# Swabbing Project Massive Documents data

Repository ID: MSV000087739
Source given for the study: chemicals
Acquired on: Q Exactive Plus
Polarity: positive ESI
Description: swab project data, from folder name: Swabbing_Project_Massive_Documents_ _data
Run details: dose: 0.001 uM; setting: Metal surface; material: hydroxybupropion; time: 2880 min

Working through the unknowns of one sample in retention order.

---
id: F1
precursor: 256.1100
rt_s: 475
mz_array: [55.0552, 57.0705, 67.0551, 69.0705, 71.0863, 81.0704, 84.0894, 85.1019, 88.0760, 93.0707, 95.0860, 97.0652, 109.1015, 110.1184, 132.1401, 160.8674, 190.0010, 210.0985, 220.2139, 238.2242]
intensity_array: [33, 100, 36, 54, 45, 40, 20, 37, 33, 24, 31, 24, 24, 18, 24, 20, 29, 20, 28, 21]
Ion formula probably C13H19ClNO2+. A better scan would help confirm this.
Fragment ions: 55.0552 C4H7+; 57.0705 C4H9+; 67.0551 C5H7+; 69.0705 C5H9+; 71.0863 C5H11+; 81.0704 C6H9+; 85.1019 C6H13+; 88.0760 C4H10NO+; 93.0707 C7H9+; 95.0860 C7H11+; 97.0652 C6H9O+; 109.1015 C8H13+

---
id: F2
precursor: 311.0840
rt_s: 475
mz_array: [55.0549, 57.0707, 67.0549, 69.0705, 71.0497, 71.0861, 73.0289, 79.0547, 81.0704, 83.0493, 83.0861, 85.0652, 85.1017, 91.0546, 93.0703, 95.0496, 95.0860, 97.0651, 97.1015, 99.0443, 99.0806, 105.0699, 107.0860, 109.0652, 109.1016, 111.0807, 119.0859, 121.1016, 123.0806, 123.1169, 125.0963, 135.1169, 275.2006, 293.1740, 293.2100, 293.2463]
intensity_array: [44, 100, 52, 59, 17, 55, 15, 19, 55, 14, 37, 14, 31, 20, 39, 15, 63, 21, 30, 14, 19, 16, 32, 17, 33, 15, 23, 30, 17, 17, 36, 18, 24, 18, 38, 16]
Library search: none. Formula candidates: C19H16ClO2+ 0.44; C18H16O3P+ 0.43. Fragments with one fitting formula: 119.0859 C9H11+, 109.1016 C8H13+, 107.0860 C8H11+, 105.0699 C8H9+, 97.1015 C7H13+, 95.0860 C7H11+, 93.0703 C7H9+, 91.0546 C7H7+, 85.1017 C6H13+, 83.0861 C6H11+, 81.0704 C6H9+, 79.0547 C6H7+, 73.0289 C3H5O2+, 71.0861 C5H11+, 71.0497 C4H7O+, 69.0705 C5H9+, 67.0549 C5H7+, 57.0707 C4H9+, 55.0549 C4H7+. Possible markers: 91.0546 (benzyl or tropylium).

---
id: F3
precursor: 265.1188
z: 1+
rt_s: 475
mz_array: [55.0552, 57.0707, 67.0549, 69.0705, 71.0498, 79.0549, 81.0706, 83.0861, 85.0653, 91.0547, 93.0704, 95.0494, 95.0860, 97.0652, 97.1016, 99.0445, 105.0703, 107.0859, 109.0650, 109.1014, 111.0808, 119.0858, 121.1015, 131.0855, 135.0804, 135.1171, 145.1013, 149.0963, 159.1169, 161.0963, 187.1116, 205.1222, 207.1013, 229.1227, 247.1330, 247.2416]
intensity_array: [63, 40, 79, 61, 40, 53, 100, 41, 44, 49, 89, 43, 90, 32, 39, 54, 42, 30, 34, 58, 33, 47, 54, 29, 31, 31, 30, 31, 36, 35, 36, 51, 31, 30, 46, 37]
[M+H]+ of C13H16N2O4, probably Phenylacetylglutamine, NC(=O)CCC(NC(=O)Cc1ccccc1)C(=O)O. Class: Carboxylic acids and derivatives. A better scan would help confirm this.
Fragment ions: 55.0552 C4H7+; 57.0707 C4H9+; 67.0549 C5H7+; 69.0705 C5H9+; 71.0498 C4H7O+; 79.0549 C6H7+; 81.0706 C6H9+; 83.0861 C6H11+; 85.0653 C5H9O+; 91.0547 C7H7+ benzyl/tropylium; 93.0704 C7H9+; 95.0494 C6H7O+; 95.0860 C7H11+; 97.0652 C6H9O+; 97.1016 C7H13+; 99.0445 C5H7O2+; 105.0703 C8H9+; 107.0859 C8H11+; 109.0650 C7H9O+; 109.1014 C8H13+; 111.0808 C7H11O+; 119.0858 C9H11+; 131.0855 C10H11+; 135.0804 C9H11O+; 135.1171 C10H15+; 145.1013 C11H13+; 149.0963 C10H13O+; 159.1169 C12H15+; 161.0963 C11H13O+; 207.1013 C12H15O3+ (CH2N2O lost)
Possible structures for C13H16N2O4 [M+H]+ (probability): Phenylacetylglutamine, NC(=O)CCC(NC(=O)Cc1ccccc1)C(=O)O, p=0.75; not listed, p=0.25

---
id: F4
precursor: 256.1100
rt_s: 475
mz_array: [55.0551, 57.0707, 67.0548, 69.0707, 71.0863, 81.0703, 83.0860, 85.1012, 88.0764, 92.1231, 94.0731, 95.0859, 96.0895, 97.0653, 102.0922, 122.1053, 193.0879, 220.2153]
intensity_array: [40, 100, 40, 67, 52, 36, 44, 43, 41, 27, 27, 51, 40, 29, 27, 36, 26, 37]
Likely formula C13H18ClNO2 ([M+H]+, ion C13H19ClNO2+). A better scan would help confirm this.
Fragment ions: 55.0551 C4H7+; 57.0707 C4H9+; 67.0548 C5H7+; 69.0707 C5H9+; 71.0863 C5H11+; 81.0703 C6H9+; 83.0860 C6H11+; 85.1012 C6H13+; 88.0764 C4H10NO+; 95.0859 C7H11+; 97.0653 C6H9O+; 102.0922 C5H12NO+

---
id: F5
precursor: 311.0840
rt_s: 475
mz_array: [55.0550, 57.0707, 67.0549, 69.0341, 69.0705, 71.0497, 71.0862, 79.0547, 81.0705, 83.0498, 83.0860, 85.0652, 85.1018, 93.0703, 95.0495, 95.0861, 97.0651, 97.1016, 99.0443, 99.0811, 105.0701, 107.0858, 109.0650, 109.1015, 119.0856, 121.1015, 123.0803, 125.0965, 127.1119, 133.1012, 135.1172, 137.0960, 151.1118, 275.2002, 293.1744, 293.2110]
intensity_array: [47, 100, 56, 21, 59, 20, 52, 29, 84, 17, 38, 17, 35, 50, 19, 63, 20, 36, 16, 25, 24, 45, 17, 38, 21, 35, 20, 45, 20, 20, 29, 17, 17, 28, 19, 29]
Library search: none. Formula candidates: C19H16ClO2+ 0.46; C18H16O3P+ 0.45. Fragments with one fitting formula: 119.0856 C9H11+, 109.1015 C8H13+, 107.0858 C8H11+, 105.0701 C8H9+, 99.0811 C6H11O+, 97.1016 C7H13+, 95.0861 C7H11+, 93.0703 C7H9+, 85.1018 C6H13+, 83.0860 C6H11+, 83.0498 C5H7O+, 81.0705 C6H9+, 79.0547 C6H7+, 71.0862 C5H11+, 71.0497 C4H7O+, 69.0705 C5H9+, 69.0341 C4H5O+, 67.0549 C5H7+, 57.0707 C4H9+, 55.0550 C4H7+.

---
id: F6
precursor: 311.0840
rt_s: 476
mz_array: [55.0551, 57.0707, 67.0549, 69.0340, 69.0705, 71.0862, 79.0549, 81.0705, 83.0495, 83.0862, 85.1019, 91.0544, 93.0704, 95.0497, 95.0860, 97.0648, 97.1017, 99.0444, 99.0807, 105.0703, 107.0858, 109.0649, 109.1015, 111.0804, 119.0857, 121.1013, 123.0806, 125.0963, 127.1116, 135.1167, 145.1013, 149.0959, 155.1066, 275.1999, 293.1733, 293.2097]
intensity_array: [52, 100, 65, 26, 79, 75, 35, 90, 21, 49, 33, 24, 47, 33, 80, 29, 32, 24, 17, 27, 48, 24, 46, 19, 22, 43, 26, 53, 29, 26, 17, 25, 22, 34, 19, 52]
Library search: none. Formula candidates: C19H16ClO2+ 0.44; C18H16O3P+ 0.43. Fragments with one fitting formula: 145.1013 C11H13+, 119.0857 C9H11+, 109.1015 C8H13+, 107.0858 C8H11+, 105.0703 C8H9+, 97.1017 C7H13+, 95.0860 C7H11+, 95.0497 C6H7O+, 93.0704 C7H9+, 91.0544 C7H7+, 85.1019 C6H13+, 83.0862 C6H11+, 81.0705 C6H9+, 79.0549 C6H7+, 71.0862 C5H11+, 69.0705 C5H9+, 69.0340 C4H5O+, 67.0549 C5H7+, 57.0707 C4H9+, 55.0551 C4H7+. Possible markers: 91.0544 (benzyl or tropylium).

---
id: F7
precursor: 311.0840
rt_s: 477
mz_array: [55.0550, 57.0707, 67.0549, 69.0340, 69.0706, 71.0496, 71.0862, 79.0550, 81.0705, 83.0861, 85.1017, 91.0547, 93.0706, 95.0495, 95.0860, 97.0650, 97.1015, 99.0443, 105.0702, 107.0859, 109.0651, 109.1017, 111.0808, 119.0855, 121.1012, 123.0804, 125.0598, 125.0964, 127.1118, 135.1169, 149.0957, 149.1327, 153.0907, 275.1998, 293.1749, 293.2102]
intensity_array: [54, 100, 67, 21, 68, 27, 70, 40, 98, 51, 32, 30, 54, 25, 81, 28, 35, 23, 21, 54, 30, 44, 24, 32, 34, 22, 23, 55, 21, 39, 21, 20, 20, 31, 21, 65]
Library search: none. Formula candidates: C19H16ClO2+ 0.42; C18H16O3P+ 0.42. Fragments with one fitting formula: 119.0855 C9H11+, 109.1017 C8H13+, 107.0859 C8H11+, 105.0702 C8H9+, 97.1015 C7H13+, 95.0860 C7H11+, 93.0706 C7H9+, 91.0547 C7H7+, 85.1017 C6H13+, 83.0861 C6H11+, 81.0705 C6H9+, 79.0550 C6H7+, 71.0862 C5H11+, 69.0706 C5H9+, 69.0340 C4H5O+, 67.0549 C5H7+, 57.0707 C4H9+, 55.0550 C4H7+. Possible markers: 91.0547 (benzyl or tropylium).

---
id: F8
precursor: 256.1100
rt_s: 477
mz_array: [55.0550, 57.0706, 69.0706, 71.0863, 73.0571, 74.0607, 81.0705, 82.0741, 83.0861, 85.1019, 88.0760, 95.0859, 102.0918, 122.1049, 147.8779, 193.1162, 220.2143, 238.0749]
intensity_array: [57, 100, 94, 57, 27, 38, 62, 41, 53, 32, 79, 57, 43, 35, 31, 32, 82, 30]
Likely formula C13H18ClNO2 ([M+H]+, ion C13H19ClNO2+). A better scan would help confirm this.
Fragment ions: 55.0550 C4H7+; 57.0706 C4H9+; 69.0706 C5H9+; 71.0863 C5H11+; 74.0607 C3H8NO+; 81.0705 C6H9+; 83.0861 C6H11+; 85.1019 C6H13+; 88.0760 C4H10NO+; 95.0859 C7H11+; 102.0918 C5H12NO+; 238.0749 C13H15ClO2+•

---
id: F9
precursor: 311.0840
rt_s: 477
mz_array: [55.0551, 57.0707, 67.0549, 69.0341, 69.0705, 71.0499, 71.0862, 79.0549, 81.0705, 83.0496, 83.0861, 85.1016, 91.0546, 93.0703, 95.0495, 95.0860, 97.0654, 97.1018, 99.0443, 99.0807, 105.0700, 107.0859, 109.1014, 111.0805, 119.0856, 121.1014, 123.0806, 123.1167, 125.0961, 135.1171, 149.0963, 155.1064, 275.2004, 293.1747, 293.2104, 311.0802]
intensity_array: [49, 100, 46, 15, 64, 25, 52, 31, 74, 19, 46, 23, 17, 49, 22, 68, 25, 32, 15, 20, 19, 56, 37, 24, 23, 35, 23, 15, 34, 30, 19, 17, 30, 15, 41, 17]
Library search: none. Formula candidates: C19H16ClO2+ 0.44; C18H16O3P+ 0.43. Fragments with one fitting formula: 119.0856 C9H11+, 109.1014 C8H13+, 107.0859 C8H11+, 105.0700 C8H9+, 97.1018 C7H13+, 97.0654 C6H9O+, 95.0860 C7H11+, 93.0703 C7H9+, 91.0546 C7H7+, 85.1016 C6H13+, 83.0861 C6H11+, 81.0705 C6H9+, 79.0549 C6H7+, 71.0862 C5H11+, 71.0499 C4H7O+, 69.0705 C5H9+, 69.0341 C4H5O+, 67.0549 C5H7+, 57.0707 C4H9+, 55.0551 C4H7+. Possible markers: 91.0546 (benzyl or tropylium).

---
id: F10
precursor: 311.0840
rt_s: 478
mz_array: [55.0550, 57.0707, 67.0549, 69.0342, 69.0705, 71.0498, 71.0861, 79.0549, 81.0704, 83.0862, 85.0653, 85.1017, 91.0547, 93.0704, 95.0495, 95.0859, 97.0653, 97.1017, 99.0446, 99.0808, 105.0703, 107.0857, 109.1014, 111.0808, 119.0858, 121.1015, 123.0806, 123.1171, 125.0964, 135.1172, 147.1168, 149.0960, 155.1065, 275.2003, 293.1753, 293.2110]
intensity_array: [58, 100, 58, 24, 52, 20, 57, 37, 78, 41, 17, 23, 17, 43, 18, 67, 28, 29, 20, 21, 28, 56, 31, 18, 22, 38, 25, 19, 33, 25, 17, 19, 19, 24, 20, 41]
Ion formula probably C12H15N4O4S+. A better scan would help confirm this.
Fragment ions: 55.0550 C4H7+; 57.0707 C4H9+; 67.0549 C5H7+; 69.0342 C4H5O+; 69.0705 C5H9+; 71.0498 C4H7O+; 71.0861 C5H11+; 79.0549 C6H7+; 81.0704 C6H9+; 83.0862 C6H11+; 85.0653 C5H9O+; 91.0547 C7H7+; 93.0704 C7H9+; 95.0495 C6H7O+; 95.0859 C7H11+; 97.0653 C6H9O+; 99.0446 C5H7O2+; 99.0808 C6H11O+; 105.0703 C8H9+; 107.0857 C8H11+; 109.1014 C8H13+; 111.0808 C7H11O+; 119.0858 C9H11+; 123.0806 C8H11O+; 123.1171 C9H15+; 125.0964 C8H13O+; 135.1172 C10H15+; 149.0960 C10H13O+; 155.1065 C9H15O2+

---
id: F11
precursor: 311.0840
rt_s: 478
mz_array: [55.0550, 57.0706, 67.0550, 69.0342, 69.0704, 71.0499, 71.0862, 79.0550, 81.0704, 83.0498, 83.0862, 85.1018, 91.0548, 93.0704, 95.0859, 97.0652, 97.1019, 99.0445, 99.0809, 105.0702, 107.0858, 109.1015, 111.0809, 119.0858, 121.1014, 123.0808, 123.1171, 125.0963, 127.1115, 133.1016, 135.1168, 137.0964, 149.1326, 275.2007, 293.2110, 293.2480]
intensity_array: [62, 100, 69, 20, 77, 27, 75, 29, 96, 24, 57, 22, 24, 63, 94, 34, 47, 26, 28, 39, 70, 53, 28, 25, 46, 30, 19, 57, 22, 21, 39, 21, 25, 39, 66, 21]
Ion formula probably C12H15N4O4S+. A better scan would help confirm this.
Fragment ions: 55.0550 C4H7+; 57.0706 C4H9+; 67.0550 C5H7+; 69.0342 C4H5O+; 69.0704 C5H9+; 71.0499 C4H7O+; 71.0862 C5H11+; 79.0550 C6H7+; 81.0704 C6H9+; 83.0498 C5H7O+; 83.0862 C6H11+; 91.0548 C7H7+; 93.0704 C7H9+; 95.0859 C7H11+; 97.0652 C6H9O+; 99.0445 C5H7O2+; 99.0809 C6H11O+; 105.0702 C8H9+; 107.0858 C8H11+; 109.1015 C8H13+; 111.0809 C7H11O+; 119.0858 C9H11+; 123.0808 C8H11O+; 123.1171 C9H15+; 125.0963 C8H13O+; 133.1016 C10H13+; 135.1168 C10H15+; 137.0964 C9H13O+

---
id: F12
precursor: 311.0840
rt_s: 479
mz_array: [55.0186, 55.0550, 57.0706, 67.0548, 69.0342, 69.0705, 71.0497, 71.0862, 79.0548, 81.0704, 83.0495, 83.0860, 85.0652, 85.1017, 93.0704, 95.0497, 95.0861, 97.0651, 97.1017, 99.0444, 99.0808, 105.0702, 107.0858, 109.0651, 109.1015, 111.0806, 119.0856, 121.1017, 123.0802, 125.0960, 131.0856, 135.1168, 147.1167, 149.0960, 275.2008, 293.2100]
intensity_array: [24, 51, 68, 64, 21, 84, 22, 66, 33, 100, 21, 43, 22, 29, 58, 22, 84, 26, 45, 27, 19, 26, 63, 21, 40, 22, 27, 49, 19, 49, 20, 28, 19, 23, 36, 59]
Ion formula probably C12H15N4O4S+. A better scan would help confirm this.
Fragment ions: 55.0186 C3H3O+; 55.0550 C4H7+; 57.0706 C4H9+; 67.0548 C5H7+; 69.0342 C4H5O+; 69.0705 C5H9+; 71.0497 C4H7O+; 71.0862 C5H11+; 79.0548 C6H7+; 81.0704 C6H9+; 83.0495 C5H7O+; 83.0860 C6H11+; 85.0652 C5H9O+; 93.0704 C7H9+; 95.0497 C6H7O+; 95.0861 C7H11+; 97.0651 C6H9O+; 99.0444 C5H7O2+; 99.0808 C6H11O+; 105.0702 C8H9+; 107.0858 C8H11+; 109.0651 C7H9O+; 109.1015 C8H13+; 111.0806 C7H11O+; 119.0856 C9H11+; 123.0802 C8H11O+; 125.0960 C8H13O+; 131.0856 C10H11+; 135.1168 C10H15+; 149.0960 C10H13O+

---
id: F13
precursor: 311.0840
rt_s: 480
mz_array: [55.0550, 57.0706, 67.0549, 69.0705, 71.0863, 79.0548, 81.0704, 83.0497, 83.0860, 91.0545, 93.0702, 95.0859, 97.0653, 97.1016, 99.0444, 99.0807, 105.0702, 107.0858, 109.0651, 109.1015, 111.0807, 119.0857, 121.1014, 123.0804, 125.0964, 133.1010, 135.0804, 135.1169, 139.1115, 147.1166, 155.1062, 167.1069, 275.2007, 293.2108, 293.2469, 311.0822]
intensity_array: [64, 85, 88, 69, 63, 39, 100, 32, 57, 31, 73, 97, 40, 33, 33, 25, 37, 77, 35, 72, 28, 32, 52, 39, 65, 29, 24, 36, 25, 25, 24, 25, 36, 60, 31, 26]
Ion formula probably C12H15N4O4S+. A better scan would help confirm this.
Fragment ions: 55.0550 C4H7+; 57.0706 C4H9+; 67.0549 C5H7+; 69.0705 C5H9+; 71.0863 C5H11+; 79.0548 C6H7+; 81.0704 C6H9+; 83.0497 C5H7O+; 83.0860 C6H11+; 91.0545 C7H7+; 93.0702 C7H9+; 95.0859 C7H11+; 97.0653 C6H9O+; 99.0444 C5H7O2+; 99.0807 C6H11O+; 105.0702 C8H9+; 107.0858 C8H11+; 109.0651 C7H9O+; 109.1015 C8H13+; 111.0807 C7H11O+; 119.0857 C9H11+; 123.0804 C8H11O+; 125.0964 C8H13O+; 133.1010 C10H13+; 135.0804 C9H11O+; 135.1169 C10H15+; 139.1115 C9H15O+; 155.1062 C9H15O2+; 167.1069 C10H15O2+; 311.0822 precursor

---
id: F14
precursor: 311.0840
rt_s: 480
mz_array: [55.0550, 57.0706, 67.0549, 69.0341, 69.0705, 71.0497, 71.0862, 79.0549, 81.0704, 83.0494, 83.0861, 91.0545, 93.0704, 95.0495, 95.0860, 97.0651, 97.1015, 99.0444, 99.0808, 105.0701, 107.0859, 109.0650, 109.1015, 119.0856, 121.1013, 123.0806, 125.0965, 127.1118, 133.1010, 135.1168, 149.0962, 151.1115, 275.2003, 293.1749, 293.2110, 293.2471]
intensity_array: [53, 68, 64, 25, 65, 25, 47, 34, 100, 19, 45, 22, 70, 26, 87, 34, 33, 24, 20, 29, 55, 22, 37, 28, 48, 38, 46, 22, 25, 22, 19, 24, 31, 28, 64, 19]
Ion formula probably C12H15N4O4S+. A better scan would help confirm this.
Fragment ions: 55.0550 C4H7+; 57.0706 C4H9+; 67.0549 C5H7+; 69.0341 C4H5O+; 69.0705 C5H9+; 71.0497 C4H7O+; 71.0862 C5H11+; 79.0549 C6H7+; 81.0704 C6H9+; 83.0494 C5H7O+; 83.0861 C6H11+; 91.0545 C7H7+; 93.0704 C7H9+; 95.0495 C6H7O+; 95.0860 C7H11+; 97.0651 C6H9O+; 99.0444 C5H7O2+; 99.0808 C6H11O+; 105.0701 C8H9+; 107.0859 C8H11+; 109.0650 C7H9O+; 109.1015 C8H13+; 119.0856 C9H11+; 123.0806 C8H11O+; 125.0965 C8H13O+; 133.1010 C10H13+; 135.1168 C10H15+; 149.0962 C10H13O+; 151.1115 C10H15O+

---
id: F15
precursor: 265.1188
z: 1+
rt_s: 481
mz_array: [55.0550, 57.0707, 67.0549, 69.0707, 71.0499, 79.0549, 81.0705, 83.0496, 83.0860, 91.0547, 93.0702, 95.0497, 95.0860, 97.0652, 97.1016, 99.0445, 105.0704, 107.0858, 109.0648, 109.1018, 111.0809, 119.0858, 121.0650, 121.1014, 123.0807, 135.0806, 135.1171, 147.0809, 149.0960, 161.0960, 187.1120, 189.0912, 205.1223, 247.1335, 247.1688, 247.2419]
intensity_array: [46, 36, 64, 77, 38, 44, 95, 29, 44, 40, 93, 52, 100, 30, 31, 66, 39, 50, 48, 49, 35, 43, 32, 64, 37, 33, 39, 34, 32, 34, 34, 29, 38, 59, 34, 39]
[M+H]+ of C13H16N2O4, probably Phenylacetylglutamine, NC(=O)CCC(NC(=O)Cc1ccccc1)C(=O)O. Class: Carboxylic acids and derivatives. A better scan would help confirm this.
Fragment ions: 55.0550 C4H7+; 57.0707 C4H9+; 67.0549 C5H7+; 69.0707 C5H9+; 71.0499 C4H7O+; 79.0549 C6H7+; 81.0705 C6H9+; 83.0496 C5H7O+; 83.0860 C6H11+; 91.0547 C7H7+ benzyl/tropylium; 93.0702 C7H9+; 95.0497 C6H7O+; 95.0860 C7H11+; 97.0652 C6H9O+; 97.1016 C7H13+; 99.0445 C5H7O2+; 105.0704 C8H9+; 107.0858 C8H11+; 109.0648 C7H9O+; 109.1018 C8H13+; 111.0809 C7H11O+; 119.0858 C9H11+; 121.0650 C8H9O+; 123.0807 C8H11O+; 135.0806 C9H11O+; 135.1171 C10H15+; 147.0809 C10H11O+; 149.0960 C10H13O+; 161.0960 C11H13O+; 189.0912 C12H13O2+ (CH4N2O2 lost)
Possible structures for C13H16N2O4 [M+H]+ (probability): Phenylacetylglutamine, NC(=O)CCC(NC(=O)Cc1ccccc1)C(=O)O, p=0.75; not listed, p=0.25

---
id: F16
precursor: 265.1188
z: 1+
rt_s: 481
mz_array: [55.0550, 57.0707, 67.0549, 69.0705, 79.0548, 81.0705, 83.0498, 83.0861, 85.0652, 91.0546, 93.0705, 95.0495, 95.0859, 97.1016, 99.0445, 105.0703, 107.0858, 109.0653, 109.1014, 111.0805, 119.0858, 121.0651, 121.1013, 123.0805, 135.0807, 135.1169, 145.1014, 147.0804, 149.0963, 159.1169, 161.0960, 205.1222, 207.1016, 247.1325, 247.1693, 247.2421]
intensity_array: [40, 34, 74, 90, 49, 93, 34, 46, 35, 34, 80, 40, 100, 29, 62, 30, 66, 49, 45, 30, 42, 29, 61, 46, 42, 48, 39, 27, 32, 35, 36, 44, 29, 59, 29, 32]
[M+H]+ of C13H16N2O4, probably Phenylacetylglutamine, NC(=O)CCC(NC(=O)Cc1ccccc1)C(=O)O. A better scan would help confirm this.
Fragment ions: 55.0550 C4H7+; 57.0707 C4H9+; 67.0549 C5H7+; 69.0705 C5H9+; 79.0548 C6H7+; 81.0705 C6H9+; 83.0498 C5H7O+; 83.0861 C6H11+; 85.0652 C5H9O+; 91.0546 C7H7+ benzyl/tropylium; 93.0705 C7H9+; 95.0495 C6H7O+; 95.0859 C7H11+; 97.1016 C7H13+; 99.0445 C5H7O2+; 105.0703 C8H9+; 107.0858 C8H11+; 109.0653 C7H9O+; 109.1014 C8H13+; 111.0805 C7H11O+; 119.0858 C9H11+; 121.0651 C8H9O+; 123.0805 C8H11O+; 135.0807 C9H11O+; 135.1169 C10H15+; 145.1014 C11H13+; 147.0804 C10H11O+; 149.0963 C10H13O+; 159.1169 C12H15+; 161.0960 C11H13O+; 207.1016 C12H15O3+ (CH2N2O lost)
Possible structures for C13H16N2O4 [M+H]+ (probability): Phenylacetylglutamine, NC(=O)CCC(NC(=O)Cc1ccccc1)C(=O)O, p=0.75; not listed, p=0.25
